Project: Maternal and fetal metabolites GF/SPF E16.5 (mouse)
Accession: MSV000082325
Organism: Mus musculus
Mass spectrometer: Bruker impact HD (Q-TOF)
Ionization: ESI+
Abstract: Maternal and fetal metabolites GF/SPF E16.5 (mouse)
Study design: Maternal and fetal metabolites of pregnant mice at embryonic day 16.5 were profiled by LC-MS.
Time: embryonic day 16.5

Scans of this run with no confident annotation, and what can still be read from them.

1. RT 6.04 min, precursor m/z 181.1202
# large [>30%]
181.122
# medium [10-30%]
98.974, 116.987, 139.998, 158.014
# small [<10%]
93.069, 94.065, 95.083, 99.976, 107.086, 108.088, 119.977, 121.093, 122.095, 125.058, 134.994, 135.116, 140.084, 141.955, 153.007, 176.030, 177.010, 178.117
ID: Precursor loses C4H8 to 125.058.

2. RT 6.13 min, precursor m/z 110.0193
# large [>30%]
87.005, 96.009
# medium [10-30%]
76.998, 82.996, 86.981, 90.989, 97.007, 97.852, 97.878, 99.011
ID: Probably not a sample metabolite as such: magnesium adduct ion, MgC2H7O2Na+. This scan alone may not settle the call.

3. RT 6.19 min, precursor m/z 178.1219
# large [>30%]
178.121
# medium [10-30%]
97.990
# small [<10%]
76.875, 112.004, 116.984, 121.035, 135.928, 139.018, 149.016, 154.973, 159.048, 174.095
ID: Ion formula probably C11H16NO+. This scan alone may not settle the call.

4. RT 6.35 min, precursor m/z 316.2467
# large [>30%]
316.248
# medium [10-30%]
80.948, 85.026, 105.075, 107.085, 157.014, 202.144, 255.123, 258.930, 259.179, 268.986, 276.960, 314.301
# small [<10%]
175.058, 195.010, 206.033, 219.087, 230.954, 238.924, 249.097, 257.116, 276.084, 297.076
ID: Ion formula probably C17H34NO4+. This scan alone may not settle the call.

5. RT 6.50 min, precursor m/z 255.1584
# large [>30%]
195.136 [C10H20NaO2+ (C2H4O2 lost)], 255.158 [C12H24NaO4+ precursor]
# medium [10-30%]
237.150
# small [<10%]
100.072, 109.101 [C8H13+], 120.089, 123.113, 127.073 [C5H12NaO2+], 135.077 [C7H12NaO+], 137.095 [C9H13O+], 139.062, 141.006, 149.130, 152.113, 154.939, 167.141 [C9H20NaO+ (C3H4O3 lost)], 169.121 [C10H17O2+ (C2H7NaO2 lost)], 190.246, 192.980, 193.152, 207.088, 207.991, 208.976, 216.004, 217.083, 231.058, 239.146, 241.966
ID: Composition C12H24NaO4+; not identified further. This scan alone may not settle the call.

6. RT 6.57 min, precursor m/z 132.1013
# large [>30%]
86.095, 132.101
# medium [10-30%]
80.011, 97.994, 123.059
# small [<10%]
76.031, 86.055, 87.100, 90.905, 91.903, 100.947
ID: C6H14NO2+; most likely C6H13NO2 as [M+H]+. No structure assigned.

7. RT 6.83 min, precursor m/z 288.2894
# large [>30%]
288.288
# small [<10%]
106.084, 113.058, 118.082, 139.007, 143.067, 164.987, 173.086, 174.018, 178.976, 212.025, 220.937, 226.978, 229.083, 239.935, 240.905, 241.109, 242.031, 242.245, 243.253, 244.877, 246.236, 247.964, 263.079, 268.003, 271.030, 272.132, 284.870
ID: Composition C17H38NO2+; not identified further.

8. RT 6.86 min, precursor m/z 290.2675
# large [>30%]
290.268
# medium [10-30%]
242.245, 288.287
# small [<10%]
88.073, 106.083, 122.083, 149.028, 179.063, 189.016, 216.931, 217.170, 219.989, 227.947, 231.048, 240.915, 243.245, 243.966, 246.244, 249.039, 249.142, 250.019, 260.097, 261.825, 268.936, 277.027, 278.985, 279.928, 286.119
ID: Unknown.

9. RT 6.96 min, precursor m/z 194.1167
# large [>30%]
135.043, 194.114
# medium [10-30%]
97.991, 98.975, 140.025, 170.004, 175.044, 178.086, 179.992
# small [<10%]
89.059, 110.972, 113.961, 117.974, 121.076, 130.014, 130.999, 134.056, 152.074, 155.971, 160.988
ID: Precursor loses C3H9N to 135.043.

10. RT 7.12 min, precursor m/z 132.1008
# large [>30%]
86.096 [C5H12N+ (CH2O2 lost)], 132.099
# medium [10-30%]
87.098, 97.991, 111.017, 115.005, 129.016
# small [<10%]
74.929, 89.011, 90.904, 94.945, 104.009, 121.027
ID: C6H14NO2+; most likely C6H13NO2 as [M+H]+. No structure assigned. Class: Carboxylic acids and derivatives. This scan alone may not settle the call.
Chance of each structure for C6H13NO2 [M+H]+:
- Leucine, CC(C)CC(N)C(=O)O, p=0.47
- Isoleucine, CCC(C)C(N)C(=O)O, p=0.05
- other, p=0.48

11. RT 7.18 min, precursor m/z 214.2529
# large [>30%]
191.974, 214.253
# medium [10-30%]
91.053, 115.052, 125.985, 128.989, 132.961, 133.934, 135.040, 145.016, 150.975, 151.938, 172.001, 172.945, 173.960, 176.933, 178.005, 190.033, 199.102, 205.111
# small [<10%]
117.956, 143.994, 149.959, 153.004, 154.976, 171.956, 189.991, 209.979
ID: Ion formula probably C14H32N+. Some main peaks are unassigned, so the spectrum may be mixed.

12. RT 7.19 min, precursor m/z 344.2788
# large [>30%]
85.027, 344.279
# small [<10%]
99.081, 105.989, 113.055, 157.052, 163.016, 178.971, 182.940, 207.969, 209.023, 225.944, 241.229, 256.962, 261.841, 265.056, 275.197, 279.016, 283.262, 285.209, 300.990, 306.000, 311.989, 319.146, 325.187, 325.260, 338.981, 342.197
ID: Ion formula probably C19H38NO4+.

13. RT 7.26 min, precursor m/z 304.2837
# large [>30%]
304.284 [C17H38NO3+ precursor]
# medium [10-30%]
256.262 [C16H34NO+ (CH4O2 lost)]
# small [<10%]
85.100, 88.073, 118.082, 122.079, 145.012, 177.184, 257.266, 259.220, 286.273 [C17H36NO2+ (H2O lost)], 290.736
ID: Ion formula probably C17H38NO3+. This scan alone may not settle the call.

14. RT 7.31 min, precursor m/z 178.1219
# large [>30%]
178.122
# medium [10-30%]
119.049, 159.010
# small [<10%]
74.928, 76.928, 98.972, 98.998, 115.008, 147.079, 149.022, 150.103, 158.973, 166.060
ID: Ion formula probably C11H16NO+. This scan alone may not settle the call.

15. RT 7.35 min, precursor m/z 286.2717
# large [>30%]
268.263 [C17H34NO+ (H2O lost)], 286.272 [C17H36NO2+ precursor]
# medium [10-30%]
83.085 [C6H11+], 237.026
# small [<10%]
113.058, 129.101, 133.062, 149.961, 156.889, 157.002, 173.152 [C10H21O2+], 187.060, 190.961, 199.033, 203.992, 208.027, 208.951, 218.996, 223.028, 225.084, 233.189, 244.098, 244.138, 263.885, 263.944, 268.936, 269.261, 284.234
ID: C17H36NO2+; most likely C17H35NO2 as [M+H]+. No structure assigned. This scan alone may not settle the call.
